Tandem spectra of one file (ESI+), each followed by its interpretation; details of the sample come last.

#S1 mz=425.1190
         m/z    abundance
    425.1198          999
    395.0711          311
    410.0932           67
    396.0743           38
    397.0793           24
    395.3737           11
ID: Likely formula C21H22O8 ([M+Na]+, ion C21H22NaO8+). A better scan would help confirm this. RT = 315 s.
Peaks:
- 425.1198 C21H22NaO8+ (precursor)
- 395.0711 C19H16NaO8+

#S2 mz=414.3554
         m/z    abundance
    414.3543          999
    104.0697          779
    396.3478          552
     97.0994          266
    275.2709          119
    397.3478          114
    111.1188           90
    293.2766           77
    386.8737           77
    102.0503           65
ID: Tentative composition C24H48NO4+. RT = 587 s.
Peaks:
- 414.3543 C24H48NO4+ (precursor)
- 396.3478 C24H46NO3+
- 104.0697 C4H10NO2+

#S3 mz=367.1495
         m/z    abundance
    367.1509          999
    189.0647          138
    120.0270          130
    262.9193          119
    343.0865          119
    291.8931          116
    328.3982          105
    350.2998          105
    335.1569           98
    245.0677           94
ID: Tentative composition C20H24NaO5+. A better scan would help confirm this. RT = 434 s

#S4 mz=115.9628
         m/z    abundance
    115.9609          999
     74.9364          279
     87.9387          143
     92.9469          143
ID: Likely inorganic or metal-containing ion. A better scan would help confirm this. RT = 823 s

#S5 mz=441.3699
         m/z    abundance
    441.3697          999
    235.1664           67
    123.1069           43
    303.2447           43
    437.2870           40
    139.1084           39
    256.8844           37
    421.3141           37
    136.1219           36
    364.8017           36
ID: Tentative composition C30H49O2+. A better scan would help confirm this. RT = 650 s

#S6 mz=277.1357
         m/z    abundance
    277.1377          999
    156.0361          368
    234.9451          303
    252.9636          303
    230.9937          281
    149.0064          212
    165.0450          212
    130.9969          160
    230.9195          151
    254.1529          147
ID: Formula: undetermined. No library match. RT = 413 s

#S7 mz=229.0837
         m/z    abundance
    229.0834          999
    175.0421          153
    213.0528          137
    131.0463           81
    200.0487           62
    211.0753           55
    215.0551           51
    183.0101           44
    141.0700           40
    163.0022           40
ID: Composition C14H13O3+; not identified further. A better scan would help confirm this. RT = 457 s

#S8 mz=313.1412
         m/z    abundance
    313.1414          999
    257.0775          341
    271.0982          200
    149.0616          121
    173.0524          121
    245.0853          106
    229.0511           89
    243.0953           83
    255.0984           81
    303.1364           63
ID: Composition C19H21O4+; not identified further. A better scan would help confirm this. RT = 405 s

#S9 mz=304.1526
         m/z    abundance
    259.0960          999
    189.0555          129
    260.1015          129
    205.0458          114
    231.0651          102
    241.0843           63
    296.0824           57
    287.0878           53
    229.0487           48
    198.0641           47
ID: Tentative composition C17H22NO4+. RT = 368 s.
Peaks:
- 259.0960 C15H15O4+
- 241.0843 C15H13O3+
- 231.0651 C13H11O4+
- 189.0555 C11H9O3+

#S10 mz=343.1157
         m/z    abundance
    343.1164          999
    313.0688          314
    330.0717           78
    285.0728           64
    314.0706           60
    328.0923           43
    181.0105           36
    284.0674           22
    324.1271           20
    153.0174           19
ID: Likely formula C19H18O6 ([M+H]+, ion C19H19O6+). A better scan would help confirm this. RT = 296 s.
Peaks:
- 343.1164 C19H19O6+ (precursor)
- 313.0688 C17H13O6+
- 285.0728 C16H13O5+
- 153.0174 C7H5O4+

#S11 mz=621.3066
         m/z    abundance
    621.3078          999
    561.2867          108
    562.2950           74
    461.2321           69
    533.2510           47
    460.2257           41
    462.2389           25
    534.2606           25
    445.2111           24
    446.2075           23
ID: Tentative composition C37H41N4O5+. RT = 678 s.
Ranked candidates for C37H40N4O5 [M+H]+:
- C=Cc1c(C)c2cc3nc(c4c5[nH]c(cc6nc(cc1[nH]2)C(C)=C6CC)c(C)c5C(=C)C4(O)C(=O)OC)C(CCC(=O)OCC)C3: 31%
- other: 69%
Peaks:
- 621.3078 C37H41N4O5+ (precursor)
- 561.2867 C35H37N4O3+
- 534.2606 C35H36NO4+
- 533.2510 C33H33N4O3+
- 445.2111 C27H29N2O4+

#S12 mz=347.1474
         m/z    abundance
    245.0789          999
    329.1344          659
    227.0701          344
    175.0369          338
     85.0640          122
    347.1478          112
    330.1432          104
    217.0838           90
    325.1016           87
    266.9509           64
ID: Likely formula C19H22O6 ([M+H]+, ion C19H23O6+). Class: Coumarins and derivatives. A better scan would help confirm this. RT = 356 s.
Ranked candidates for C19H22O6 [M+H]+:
- CC(C)CC(=O)OC1C(O)c2c(ccc3ccc(=O)oc23)OC1(C)C: 19%
- CCC(C)C(=O)OC1C(O)c2c(ccc3ccc(=O)oc23)OC1(C)C: 4%
- other: 77%
Peaks:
- 347.1478 C19H23O6+ (precursor)
- 245.0789 C14H13O4+
- 227.0701 C14H11O3+
- 217.0838 C13H13O3+
- 85.0640 C5H9O+

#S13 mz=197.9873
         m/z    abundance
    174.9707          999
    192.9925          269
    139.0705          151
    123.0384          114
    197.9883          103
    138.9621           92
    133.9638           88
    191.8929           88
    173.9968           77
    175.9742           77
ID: Likely inorganic or metal-containing ion. A better scan would help confirm this. RT = 607 s

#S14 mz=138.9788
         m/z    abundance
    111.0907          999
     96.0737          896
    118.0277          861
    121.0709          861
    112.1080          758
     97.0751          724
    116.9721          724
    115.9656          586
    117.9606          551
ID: Likely inorganic or metal-containing ion. A better scan would help confirm this. RT = 768 s

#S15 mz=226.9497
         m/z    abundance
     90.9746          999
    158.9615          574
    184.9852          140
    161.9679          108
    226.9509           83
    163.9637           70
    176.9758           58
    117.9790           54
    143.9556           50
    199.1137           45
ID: Likely inorganic or metal-containing ion. RT = 876 s

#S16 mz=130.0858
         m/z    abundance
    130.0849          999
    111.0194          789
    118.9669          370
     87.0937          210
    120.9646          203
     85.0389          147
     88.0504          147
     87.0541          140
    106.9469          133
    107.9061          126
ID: Tentative composition C6H12NO2+. RT = 767 s

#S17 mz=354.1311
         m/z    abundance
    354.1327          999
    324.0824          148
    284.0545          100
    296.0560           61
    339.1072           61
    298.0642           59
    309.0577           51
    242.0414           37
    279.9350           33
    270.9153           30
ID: Composition C20H20NO5+; not identified further. A better scan would help confirm this. RT = 395 s

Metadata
Sample origin: Citrus sinensis
Mass spectrometer: maXis 4G
Preparation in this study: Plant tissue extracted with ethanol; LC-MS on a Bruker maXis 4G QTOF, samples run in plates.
Strain: Temple
Genotype: rootstock: Cleopatra Mandarin
Material: Leaf
Hlb disease rating: 3.5
Project: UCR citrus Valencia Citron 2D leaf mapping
